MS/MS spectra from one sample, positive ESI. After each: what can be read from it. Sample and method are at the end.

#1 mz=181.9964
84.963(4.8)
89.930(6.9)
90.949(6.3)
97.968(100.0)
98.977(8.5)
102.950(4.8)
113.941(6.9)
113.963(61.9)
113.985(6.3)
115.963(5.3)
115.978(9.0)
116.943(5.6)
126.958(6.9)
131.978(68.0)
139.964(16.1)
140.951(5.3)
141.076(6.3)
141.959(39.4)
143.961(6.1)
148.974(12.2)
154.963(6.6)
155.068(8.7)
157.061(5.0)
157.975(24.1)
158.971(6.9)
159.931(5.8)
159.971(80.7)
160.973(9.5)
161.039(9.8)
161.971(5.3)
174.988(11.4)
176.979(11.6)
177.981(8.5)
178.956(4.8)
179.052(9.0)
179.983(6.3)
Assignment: Likely inorganic or metal-containing ion. Retention time: 15.0 min.

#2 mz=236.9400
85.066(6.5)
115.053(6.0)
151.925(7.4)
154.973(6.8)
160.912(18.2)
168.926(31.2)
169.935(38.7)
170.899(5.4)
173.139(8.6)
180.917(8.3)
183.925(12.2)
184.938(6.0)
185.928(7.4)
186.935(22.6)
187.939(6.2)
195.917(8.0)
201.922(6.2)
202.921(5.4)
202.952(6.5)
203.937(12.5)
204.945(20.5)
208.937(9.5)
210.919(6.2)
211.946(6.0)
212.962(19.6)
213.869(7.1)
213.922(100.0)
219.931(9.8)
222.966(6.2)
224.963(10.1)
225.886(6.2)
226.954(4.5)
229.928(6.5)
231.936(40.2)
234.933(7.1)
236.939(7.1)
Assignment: Likely inorganic or metal-containing ion. Retention time: 15.0 min.

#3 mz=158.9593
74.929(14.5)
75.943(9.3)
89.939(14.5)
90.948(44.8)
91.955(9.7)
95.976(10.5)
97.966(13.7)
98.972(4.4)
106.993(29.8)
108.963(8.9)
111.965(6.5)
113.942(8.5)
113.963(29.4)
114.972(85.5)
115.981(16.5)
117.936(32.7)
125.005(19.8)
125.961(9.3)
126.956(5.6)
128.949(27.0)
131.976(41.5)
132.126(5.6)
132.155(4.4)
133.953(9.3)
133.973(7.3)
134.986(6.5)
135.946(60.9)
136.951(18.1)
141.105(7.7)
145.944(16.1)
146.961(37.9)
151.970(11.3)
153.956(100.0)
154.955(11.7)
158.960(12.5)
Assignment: Likely inorganic or metal-containing ion. Retention time: 15.0 min.

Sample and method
Organism: Citrus sinensis
Acquired on: maXis 4G
Preparation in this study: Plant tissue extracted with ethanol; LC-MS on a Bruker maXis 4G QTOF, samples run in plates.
Genotype: rootstock: Sour Orange
Health: Survivor
Material: Budwood
Strain: Parson Brown
Hlb disease rating: 1.5
Study: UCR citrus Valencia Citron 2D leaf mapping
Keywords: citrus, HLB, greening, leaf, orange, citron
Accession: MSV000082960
